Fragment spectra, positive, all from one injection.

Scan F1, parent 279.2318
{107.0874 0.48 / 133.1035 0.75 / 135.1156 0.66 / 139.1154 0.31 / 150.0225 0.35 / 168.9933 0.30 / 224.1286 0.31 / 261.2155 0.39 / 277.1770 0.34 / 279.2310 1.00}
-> Best ion formula, uncertain: C18H31O2+. Some main peaks are unassigned, so the spectrum may be mixed. Elutes at 5.2 min.

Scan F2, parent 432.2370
{107.0845 0.12 C8H11+ / 119.0859 1.00 C9H11+ / 133.0640 0.53 C9H9O+ / 135.0808 0.23 C9H11O+ / 281.1408 0.23 C18H19NO2+• / 297.1332 0.14 C15H21O6+ / 335.1855 0.12 C19H27O5+ (C5H7NO lost) / 413.2603 0.15 / 415.2125 0.59 C24H31O6+ (NH3 lost) / 416.2200 0.15 C24H32O6+•}
-> Best ion formula, uncertain: C24H34NO6+. Elutes at 5.5 min.

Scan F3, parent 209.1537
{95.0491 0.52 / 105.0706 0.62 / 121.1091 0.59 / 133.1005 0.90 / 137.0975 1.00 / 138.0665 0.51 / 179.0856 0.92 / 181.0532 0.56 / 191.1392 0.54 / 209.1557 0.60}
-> The ion is C13H21O2+. Elutes at 5.7 min.

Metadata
Listed for the study as a whole: Homo sapiens, environmental samples
MS platform: maXis
Preparation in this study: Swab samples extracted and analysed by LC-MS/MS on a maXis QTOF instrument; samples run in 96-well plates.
Run details: material: house floor surface
Data set: Amazon skin and environmental samples
